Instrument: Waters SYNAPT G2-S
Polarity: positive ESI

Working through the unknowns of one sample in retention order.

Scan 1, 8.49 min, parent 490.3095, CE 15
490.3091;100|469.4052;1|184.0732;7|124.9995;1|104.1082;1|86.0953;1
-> Reads as multiply charged ion. Another ion of the same compound would help confirm this. Confidence 0.90. The spectrum may be mixed.

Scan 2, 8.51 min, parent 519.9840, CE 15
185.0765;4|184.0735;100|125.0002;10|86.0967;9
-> Reads as multiply charged ion. Another ion of the same compound would help confirm this. Confidence 0.90. The spectrum may be mixed.

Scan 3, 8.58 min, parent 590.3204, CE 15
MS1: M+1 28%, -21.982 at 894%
590.3212;21 = C30H50NNaO7P+ (precursor)|532.2507;27|531.2469;100 = C27H41NaO7P+ loss of C3H9N|487.2163;3|146.9824;3|104.1070;19 = C5H14NO+
-> Tentatively the lipid LPC 22:6 (C30H50NO7P, [M+Na]+). Confidence 0.62.

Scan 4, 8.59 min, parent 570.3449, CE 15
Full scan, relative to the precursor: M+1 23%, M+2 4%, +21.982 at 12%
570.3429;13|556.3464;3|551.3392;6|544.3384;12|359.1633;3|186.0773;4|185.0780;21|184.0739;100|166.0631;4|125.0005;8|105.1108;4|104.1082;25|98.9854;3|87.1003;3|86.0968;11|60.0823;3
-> Tentatively the lipid LPC 22:6 (C30H50NO7P, [M+H]+). What was isolated is the M+2 isotope of that ion. Confidence 0.64.

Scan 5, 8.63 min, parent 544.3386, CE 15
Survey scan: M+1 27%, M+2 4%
544.3363;48 = C28H51NO7P+ (precursor)|527.3290;4|526.3293;11 = C28H49NO6P+ loss of H2O|485.2540;16|484.2501;35|185.0772;8|184.0739;100 = C5H15NO4P+|124.9999;13 = C2H6O4P+|105.1103;3|104.1073;31 = C5H14NO+|86.0966;13 = C5H12N+
-> Probably LPC 20:4, C28H50NO7P, as [M+H]+. Confidence 0.74.

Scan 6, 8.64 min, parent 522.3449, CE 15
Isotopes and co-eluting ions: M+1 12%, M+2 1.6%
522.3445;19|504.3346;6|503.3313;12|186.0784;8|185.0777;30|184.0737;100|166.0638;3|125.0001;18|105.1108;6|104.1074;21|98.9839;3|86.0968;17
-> Tentatively the lipid LPC 18:2 (C26H50NO7P, [M+H]+). What was isolated is the M+2 isotope of that ion. Confidence 0.66.

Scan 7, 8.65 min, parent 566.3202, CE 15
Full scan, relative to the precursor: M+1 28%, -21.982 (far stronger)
561.3601;3|551.9858;3|551.3345;9|550.9936;5|550.3383;12|550.3260;8|522.5017;3|521.8141;4|520.3229;4|508.2458;7|507.2553;14|507.2419;18|507.2330;4|501.7253;5|383.2595;3|365.2253;3|251.0494;4|184.0742;100|125.0005;15|104.1078;29 = C5H14NO+|86.0983;7|86.0950;5
-> The ion is C28H50NNaO7P+. Likely class: Glycerophospholipids. This scan alone may not settle the call. Confidence 0.97.

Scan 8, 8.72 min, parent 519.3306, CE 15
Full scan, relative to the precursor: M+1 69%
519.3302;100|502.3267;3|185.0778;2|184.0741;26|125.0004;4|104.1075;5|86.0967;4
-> Formula: undetermined. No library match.

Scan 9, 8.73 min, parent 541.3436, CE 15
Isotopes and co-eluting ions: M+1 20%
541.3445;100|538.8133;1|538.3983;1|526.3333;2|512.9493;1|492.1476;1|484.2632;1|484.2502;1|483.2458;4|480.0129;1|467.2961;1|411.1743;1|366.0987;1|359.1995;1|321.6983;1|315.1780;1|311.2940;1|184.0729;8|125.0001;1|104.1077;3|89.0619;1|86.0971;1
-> Reads as multiply charged ion. Another ion of the same compound would help confirm this. Confidence 0.90.

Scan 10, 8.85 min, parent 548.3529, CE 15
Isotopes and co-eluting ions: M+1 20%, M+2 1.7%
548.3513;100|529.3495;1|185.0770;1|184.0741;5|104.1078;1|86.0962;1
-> Formula: undetermined. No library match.

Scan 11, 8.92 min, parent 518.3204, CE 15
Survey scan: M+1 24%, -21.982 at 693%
518.3203;19 = C24H50NNaO7P+ (precursor)|461.2538;4|460.2502;24|459.2472;100 = C21H41NaO7P+ loss of C3H9N|313.2737;12 = C19H37O3+|184.0736;67|146.9818;4 = C2H5NaO4P+|124.9999;8|104.1074;17 = C5H14NO+|86.0967;7 = C5H12N+
-> Tentatively the lipid LPC 16:0 (C24H50NO7P, [M+Na]+). Confidence 0.65.

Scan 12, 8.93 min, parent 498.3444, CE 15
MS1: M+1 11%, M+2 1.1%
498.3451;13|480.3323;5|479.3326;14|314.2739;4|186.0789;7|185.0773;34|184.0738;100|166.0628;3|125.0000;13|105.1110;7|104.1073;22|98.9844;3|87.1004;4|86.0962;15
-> Formula: undetermined. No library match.

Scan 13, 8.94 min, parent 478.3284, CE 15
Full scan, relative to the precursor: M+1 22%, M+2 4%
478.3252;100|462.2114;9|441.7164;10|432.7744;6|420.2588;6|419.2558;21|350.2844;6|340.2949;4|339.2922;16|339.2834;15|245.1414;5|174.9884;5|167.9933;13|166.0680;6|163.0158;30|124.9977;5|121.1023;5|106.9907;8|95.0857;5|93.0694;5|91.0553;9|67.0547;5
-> Neutral losses: C3H9N to 419.2558. Ranked ion formulas (unconfirmed): C24H49NO6P+ (score 0.63, explains 65%). The first would be C24H48NO6P as [M+H]+. If C24H49NO6P+: fragment formulas: 419.2558 C21H40O6P+, 350.2844 C18H41NO3P+, 339.2922 C21H39O3+, 163.0158 C5H8O4P+, 121.1023 C9H13+, 95.0857 C7H11+, 93.0694 C7H9+, 91.0553 C7H7+, 67.0547 C5H7+. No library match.

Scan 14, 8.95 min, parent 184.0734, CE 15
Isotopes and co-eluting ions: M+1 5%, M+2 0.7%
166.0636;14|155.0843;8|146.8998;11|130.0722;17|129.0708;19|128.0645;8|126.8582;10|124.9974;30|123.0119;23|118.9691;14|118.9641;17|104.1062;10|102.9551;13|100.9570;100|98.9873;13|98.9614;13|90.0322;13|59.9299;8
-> Best ion formula, uncertain: C5H15NO4P+. This scan alone may not settle the call. Some main peaks are unassigned, so the spectrum may be mixed.

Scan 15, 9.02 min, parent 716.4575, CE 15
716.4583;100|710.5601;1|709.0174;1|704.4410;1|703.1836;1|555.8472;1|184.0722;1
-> Reads as multiply charged ion. Another ion of the same compound would help confirm this. Confidence 0.90. The spectrum may be mixed.

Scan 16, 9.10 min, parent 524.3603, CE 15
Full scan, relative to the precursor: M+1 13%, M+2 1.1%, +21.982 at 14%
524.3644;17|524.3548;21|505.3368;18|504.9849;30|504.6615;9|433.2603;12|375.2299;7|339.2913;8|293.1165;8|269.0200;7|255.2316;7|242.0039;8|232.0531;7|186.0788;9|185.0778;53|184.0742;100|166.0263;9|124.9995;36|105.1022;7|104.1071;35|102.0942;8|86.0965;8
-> Best ion formula, uncertain: C26H53NO7P+. What was isolated is the M+2 isotope of that ion. Confidence 0.64.

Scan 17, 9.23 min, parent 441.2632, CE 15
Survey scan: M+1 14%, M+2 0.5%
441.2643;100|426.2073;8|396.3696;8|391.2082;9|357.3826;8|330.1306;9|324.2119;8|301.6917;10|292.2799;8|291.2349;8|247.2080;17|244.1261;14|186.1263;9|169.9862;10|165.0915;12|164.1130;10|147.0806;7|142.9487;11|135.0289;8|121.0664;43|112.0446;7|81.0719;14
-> Best ion formula, uncertain: C27H37O5+.

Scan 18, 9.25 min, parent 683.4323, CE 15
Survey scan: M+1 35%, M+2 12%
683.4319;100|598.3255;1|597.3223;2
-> Best ion formula, uncertain: C35H64NaO11+. Another ion of the same compound would help confirm this.

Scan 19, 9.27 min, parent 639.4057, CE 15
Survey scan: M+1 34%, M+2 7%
639.4056;100 = C33H60NaO10+ (precursor)|554.2993;1|553.2969;3 = C27H46NaO10+ loss of C6H14
-> Best ion formula, uncertain: C33H60NaO10+. This scan alone may not settle the call. Confidence 0.70.

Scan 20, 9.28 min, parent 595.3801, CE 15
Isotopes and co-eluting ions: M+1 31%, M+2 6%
595.3802;100 = C31H56NaO9+ (precursor)|510.2739;1|509.2704;3 = C25H42NaO9+ loss of C6H14|331.1724;1 = C14H28NaO7+|243.1203;1 = C10H20NaO5+
-> Best ion formula, uncertain: C31H56NaO9+. Confidence 0.52.
Possible structures for C31H56O9 [M+Na]+ (probability): CCCCCCC(C)(C)c1ccc(OCCOCCOCCOCCOCCOCCOCCOCCO)cc1 6% | COCCOCCOCCOCCOCCOCCOCCOCCOc1ccc(C(C)(C)CC(C)(C)C)cc1 (in silico) 4% | other 90%

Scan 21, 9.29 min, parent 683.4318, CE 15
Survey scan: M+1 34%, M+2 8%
683.4321;100 = C35H64NaO11+ (precursor)|597.3235;2 = C29H50NaO11+ loss of C6H14|419.2259;1 = C18H36NaO9+
-> Best ion formula, uncertain: C35H64NaO11+. Another ion of the same compound would help confirm this. Confidence 0.72.

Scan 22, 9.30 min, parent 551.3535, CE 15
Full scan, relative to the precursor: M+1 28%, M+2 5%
551.3539;100 = C29H52NaO8+ (precursor)|466.2473;1|465.2449;3 = C23H38NaO8+ loss of C6H14|425.2137;1 = C20H34NaO8+ loss of C9H18|287.1466;1 = C12H24NaO6+|199.0947;1 = C8H16NaO4+
-> Best ion formula, uncertain: C29H52NaO8+. Confidence 0.55.
Possible structures for C29H52O8 [M+Na]+ (probability): CCCCCCC(C)(C)c1ccc(OCCOCCOCCOCCOCCOCCOCCO)cc1 30% | other 70%
